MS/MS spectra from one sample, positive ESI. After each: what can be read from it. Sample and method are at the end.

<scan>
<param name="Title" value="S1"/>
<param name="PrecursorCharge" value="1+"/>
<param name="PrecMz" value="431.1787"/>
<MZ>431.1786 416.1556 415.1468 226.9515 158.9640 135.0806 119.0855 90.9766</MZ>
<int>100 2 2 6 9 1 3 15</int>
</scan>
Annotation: By mass alone: 135.0806 C9H11O+, 119.0855 C9H11+. RT = 19.8 min

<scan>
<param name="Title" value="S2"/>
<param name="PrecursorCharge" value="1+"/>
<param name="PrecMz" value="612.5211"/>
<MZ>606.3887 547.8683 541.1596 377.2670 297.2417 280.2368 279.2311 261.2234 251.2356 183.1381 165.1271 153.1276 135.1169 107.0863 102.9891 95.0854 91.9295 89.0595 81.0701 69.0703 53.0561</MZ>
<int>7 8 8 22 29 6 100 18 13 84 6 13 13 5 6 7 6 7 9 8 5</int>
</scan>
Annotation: Candidate ion formulas, none certain: C36H70NO6+, score 0.65. If right, neutral C36H66O6, [M+NH4]+. Under C36H70NO6+: fragments: 297.2417 C18H33O3+, 279.2311 C18H31O2+, 251.2356 C17H31O+, 183.1381 C11H19O2+, 165.1271 C11H17O+, 153.1276 C10H17O+, 135.1169 C10H15+, 107.0863 C8H11+, 95.0854 C7H11+, 81.0701 C6H9+, 69.0703 C5H9+. RT = 19.6 min

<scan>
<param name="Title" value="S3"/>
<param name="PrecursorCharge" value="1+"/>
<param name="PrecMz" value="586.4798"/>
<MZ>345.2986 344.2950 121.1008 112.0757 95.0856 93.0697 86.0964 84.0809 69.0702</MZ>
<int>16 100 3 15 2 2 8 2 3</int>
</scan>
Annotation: Candidate ion formulas, none certain: C37H64NO4+, score 0.17. By mass alone: 86.0964 C5H12N+. RT = 20.2 min

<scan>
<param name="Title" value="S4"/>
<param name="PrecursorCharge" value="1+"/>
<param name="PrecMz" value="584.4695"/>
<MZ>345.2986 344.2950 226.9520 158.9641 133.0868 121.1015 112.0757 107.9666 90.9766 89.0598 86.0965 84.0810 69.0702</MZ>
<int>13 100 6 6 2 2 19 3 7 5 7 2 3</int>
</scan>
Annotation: Candidate ion formulas, none certain: C37H62NO4+, score 0.19. By mass alone: 86.0965 C5H12N+. RT = 20.5 min

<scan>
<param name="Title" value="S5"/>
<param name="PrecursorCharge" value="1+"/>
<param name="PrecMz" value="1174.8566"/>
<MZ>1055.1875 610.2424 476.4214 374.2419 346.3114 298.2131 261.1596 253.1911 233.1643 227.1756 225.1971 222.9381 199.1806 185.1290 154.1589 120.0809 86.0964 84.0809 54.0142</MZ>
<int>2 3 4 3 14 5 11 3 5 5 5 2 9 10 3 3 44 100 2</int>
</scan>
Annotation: By mass alone: 86.0964 C5H12N+, 84.0809 C5H10N+. Often a marker: 86.0964 (leucine or isoleucine immonium), 84.0809 (lysine or pipecolate immonium); isomers are possible. RT = 19.3 min

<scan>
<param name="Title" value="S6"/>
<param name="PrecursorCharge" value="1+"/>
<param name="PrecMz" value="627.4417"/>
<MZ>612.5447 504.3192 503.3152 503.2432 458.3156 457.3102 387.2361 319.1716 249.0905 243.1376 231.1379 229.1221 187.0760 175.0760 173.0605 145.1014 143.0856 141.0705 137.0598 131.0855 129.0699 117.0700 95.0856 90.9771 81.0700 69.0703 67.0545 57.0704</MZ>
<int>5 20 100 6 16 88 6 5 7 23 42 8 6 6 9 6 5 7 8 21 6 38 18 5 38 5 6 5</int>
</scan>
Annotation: Ion formula probably C42H59O4+. RT = 19.1 min.
Peaks: 503.3152 = C33H43O4+; 457.3102 = C32H41O2+; 249.0905 = C17H13O2+; 243.1376 = C16H19O2+; 231.1379 = C15H19O2+; 229.1221 = C15H17O2+; 187.0760 = C12H11O2+; 175.0760 = C11H11O2+; 173.0605 = C11H9O2+; 145.1014 = C11H13+; 143.0856 = C11H11+; 141.0705 = C11H9+; 137.0598 = C8H9O2+; 131.0855 = C10H11+; 129.0699 = C10H9+; 117.0700 = C9H9+; 95.0856 = C7H11+; 81.0700 = C6H9+; 69.0703 = C5H9+; 67.0545 = C5H7+; 57.0704 = C4H9+

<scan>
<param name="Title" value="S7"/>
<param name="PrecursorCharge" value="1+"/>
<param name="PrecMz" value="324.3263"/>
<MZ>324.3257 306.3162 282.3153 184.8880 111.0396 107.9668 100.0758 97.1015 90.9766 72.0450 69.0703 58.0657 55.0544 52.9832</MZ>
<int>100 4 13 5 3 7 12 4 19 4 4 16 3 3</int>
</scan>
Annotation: Ion formula probably C21H42NO+. RT = 20.4 min.
Peaks: 324.3257 = precursor; 306.3162 = C21H40N+ (H2O lost); 282.3153 = C19H40N+ (C2H2O lost); 100.0758 = C5H10NO+; 97.1015 = C7H13+; 72.0450 = C3H6NO+; 69.0703 = C5H9+; 58.0657 = C3H8N+; 55.0544 = C4H7+

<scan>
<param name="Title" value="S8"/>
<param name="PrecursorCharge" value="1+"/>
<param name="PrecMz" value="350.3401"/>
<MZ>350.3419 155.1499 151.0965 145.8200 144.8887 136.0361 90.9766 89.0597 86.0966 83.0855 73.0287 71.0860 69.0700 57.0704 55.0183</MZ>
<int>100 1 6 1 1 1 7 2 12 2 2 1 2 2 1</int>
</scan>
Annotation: By mass alone: 89.0597 C4H9O2+, 86.0966 C5H12N+, 83.0855 C6H11+, 73.0287 C3H5O2+, 71.0860 C5H11+, 69.0700 C5H9+, 57.0704 C4H9+, 55.0183 C3H3O+. Often a marker: 89.0597 (polyethylene glycol unit), 86.0966 (leucine or isoleucine immonium); isomers are possible. RT = 20.5 min

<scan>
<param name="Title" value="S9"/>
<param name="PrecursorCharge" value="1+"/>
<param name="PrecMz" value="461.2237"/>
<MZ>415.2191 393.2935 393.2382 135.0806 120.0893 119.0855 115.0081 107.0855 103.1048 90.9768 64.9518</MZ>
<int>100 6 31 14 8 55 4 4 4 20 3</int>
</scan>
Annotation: Candidate ion formulas, none certain: C28H33N2O2S+, score 0.09; C26H34N2NaO2S+, score 0.09. Neutral losses: CH2O2 to 415.2191. By mass alone: 135.0806 C9H11O+, 119.0855 C9H11+. RT = 19.2 min

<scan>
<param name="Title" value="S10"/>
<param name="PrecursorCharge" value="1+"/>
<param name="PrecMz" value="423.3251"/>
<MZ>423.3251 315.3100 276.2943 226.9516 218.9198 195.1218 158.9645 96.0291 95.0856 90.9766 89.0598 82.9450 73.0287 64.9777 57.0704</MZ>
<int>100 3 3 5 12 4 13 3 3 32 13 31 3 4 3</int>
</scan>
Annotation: By mass alone: 95.0856 C7H11+, 89.0598 C4H9O2+, 73.0287 C3H5O2+, 57.0704 C4H9+. Often a marker: 89.0598 (polyethylene glycol unit); isomers are possible. RT = 20.5 min

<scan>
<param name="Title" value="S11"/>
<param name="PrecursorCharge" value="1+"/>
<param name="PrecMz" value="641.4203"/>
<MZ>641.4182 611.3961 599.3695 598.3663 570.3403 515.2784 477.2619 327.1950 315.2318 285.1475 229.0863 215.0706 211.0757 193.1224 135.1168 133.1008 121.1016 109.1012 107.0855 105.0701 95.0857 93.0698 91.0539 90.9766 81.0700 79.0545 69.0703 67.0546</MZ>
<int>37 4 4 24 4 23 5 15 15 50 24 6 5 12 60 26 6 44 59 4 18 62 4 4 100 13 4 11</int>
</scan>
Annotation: Candidate ion formulas, none certain: C42H57O5+, score 0.60. If right, neutral C42H56O5, [M+H]+. Under C42H57O5+: main product ions: 515.2784 C33H39O5+, 477.2619 C30H37O5+, 327.1950 C21H27O3+, 315.2318 C21H31O2+, 285.1475 C18H21O3+, 229.0863 C14H13O3+, 215.0706 C13H11O3+, 211.0757 C14H11O2+, 193.1224 C12H17O2+, 135.1168 C10H15+, 133.1008 C10H13+, 121.1016 C9H13+, 109.1012 C8H13+, 107.0855 C8H11+, 95.0857 C7H11+, 93.0698 C7H9+, 91.0539 C7H7+, 81.0700 C6H9+, 79.0545 C6H7+, 69.0703 C5H9+, 67.0546 C5H7+. RT = 19.7 min

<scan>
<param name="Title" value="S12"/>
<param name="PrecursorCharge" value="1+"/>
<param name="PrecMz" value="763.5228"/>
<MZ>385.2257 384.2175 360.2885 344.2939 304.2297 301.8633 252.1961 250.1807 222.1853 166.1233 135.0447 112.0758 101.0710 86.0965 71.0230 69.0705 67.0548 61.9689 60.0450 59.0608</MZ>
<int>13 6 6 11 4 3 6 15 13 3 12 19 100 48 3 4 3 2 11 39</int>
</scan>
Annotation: By mass alone: 112.0758 C6H10NO+, 101.0710 C4H9N2O+, 86.0965 C5H12N+, 60.0450 C2H6NO+, 59.0608 C2H7N2+. Often a marker: 86.0965 (leucine or isoleucine immonium); isomers are possible. RT = 19.1 min

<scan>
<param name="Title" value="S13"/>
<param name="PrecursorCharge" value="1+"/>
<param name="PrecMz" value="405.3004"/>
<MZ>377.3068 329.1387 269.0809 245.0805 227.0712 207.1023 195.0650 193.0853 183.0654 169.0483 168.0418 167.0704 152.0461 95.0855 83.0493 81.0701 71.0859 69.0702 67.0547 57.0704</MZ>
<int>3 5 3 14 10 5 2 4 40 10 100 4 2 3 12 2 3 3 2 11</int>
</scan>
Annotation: Ion formula probably C25H41O4+. RT = 19.4 min.
Peaks: 207.1023 = C12H15O3+; 193.0853 = C11H13O3+; 183.0654 = C9H11O4+; 168.0418 = C8H8O4+•; 83.0493 = C5H7O+; 57.0704 = C4H9+
Possible structures for C25H40O4 [M+H]+ (probability): CCCCCCC=CCCCCCCCCCC1=C(OC)C(=O)C=C(OC)C1=O 13%; CCCCCCC=CCCCCCCCCCC1=C(O)C(=O)C=C(OCC)C1=O 4%; CCCCCCCCC=CCCCCCCCC1=C(OC)C(=O)C=C(OC)C1=O 4%; none of these 79%

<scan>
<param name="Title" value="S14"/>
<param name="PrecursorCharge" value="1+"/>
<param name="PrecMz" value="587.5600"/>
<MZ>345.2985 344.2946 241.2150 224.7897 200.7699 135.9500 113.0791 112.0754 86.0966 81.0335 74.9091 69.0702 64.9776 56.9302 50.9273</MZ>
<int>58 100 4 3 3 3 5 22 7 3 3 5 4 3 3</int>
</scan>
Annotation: By mass alone: 86.0966 C5H12N+, 69.0702 C5H9+. RT = 20.2 min

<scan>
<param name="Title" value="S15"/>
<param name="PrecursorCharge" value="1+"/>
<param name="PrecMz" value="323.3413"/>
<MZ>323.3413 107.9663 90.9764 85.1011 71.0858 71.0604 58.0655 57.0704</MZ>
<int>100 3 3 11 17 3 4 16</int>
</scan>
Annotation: C21H43N2+; most likely C21H42N2 as [M+H]+. No structure assigned. RT = 20.5 min.
Peaks: 323.3413 = precursor; 85.1011 = C6H13+; 71.0858 = C5H11+; 71.0604 = C3H7N2+; 58.0655 = C3H8N+; 57.0704 = C4H9+
Possible structures for C21H42N2 [M+H]+ (probability): 3-(octadecylamino)propanenitrile, CCCCCCCCCCCCCCCCCCNCCC#N 25%; none of these 75%

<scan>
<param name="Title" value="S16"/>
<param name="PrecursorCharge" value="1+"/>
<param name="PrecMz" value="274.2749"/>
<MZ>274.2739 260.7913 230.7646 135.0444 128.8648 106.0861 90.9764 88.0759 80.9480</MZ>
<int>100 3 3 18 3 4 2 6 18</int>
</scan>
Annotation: Ion formula probably C16H36NO2+. A better scan would help confirm this. RT = 19.0 min

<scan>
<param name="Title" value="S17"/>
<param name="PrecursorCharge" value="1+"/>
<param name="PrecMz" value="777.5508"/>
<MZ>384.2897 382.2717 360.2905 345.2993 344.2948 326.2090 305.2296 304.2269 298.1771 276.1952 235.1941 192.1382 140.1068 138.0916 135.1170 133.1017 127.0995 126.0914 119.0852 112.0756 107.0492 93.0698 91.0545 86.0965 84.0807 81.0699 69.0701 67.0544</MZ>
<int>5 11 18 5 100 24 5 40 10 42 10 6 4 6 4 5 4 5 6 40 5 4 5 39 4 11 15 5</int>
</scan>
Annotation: By mass alone: 138.0916 C8H12NO+, 126.0914 C7H12NO+, 119.0852 C9H11+, 86.0965 C5H12N+, 81.0699 C6H9+, 69.0701 C5H9+. Often a marker: 86.0965 (leucine or isoleucine immonium); isomers are possible. RT = 19.4 min

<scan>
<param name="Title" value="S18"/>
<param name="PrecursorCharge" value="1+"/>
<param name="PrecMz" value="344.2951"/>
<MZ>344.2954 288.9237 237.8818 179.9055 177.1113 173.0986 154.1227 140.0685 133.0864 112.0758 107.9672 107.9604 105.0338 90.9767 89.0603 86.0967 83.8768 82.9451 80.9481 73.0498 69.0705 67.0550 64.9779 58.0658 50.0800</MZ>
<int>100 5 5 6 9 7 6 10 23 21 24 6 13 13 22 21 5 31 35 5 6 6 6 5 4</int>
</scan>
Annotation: By mass alone: 133.0864 C6H13O3+, 112.0758 C6H10NO+, 89.0603 C4H9O2+, 86.0967 C5H12N+, 69.0705 C5H9+, 67.0550 C5H7+, 58.0658 C3H8N+. Often a marker: 133.0864 (polyethylene glycol unit), 89.0603 (polyethylene glycol unit), 86.0967 (leucine or isoleucine immonium); isomers are possible. RT = 20.3 min

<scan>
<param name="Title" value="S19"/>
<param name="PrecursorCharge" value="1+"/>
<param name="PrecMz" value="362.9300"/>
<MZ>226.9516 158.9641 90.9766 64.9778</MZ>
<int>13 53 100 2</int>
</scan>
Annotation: Reads as salt cluster ion (C2H9O10SNa6+). RT = 20.2 min

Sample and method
Mass spectrometer: Q-Exactive plus
Method: MS1 resolution 17K, TOP8
Run type: standard
Material: NIH standard mixture
Dose: concentration level 1
Dataset: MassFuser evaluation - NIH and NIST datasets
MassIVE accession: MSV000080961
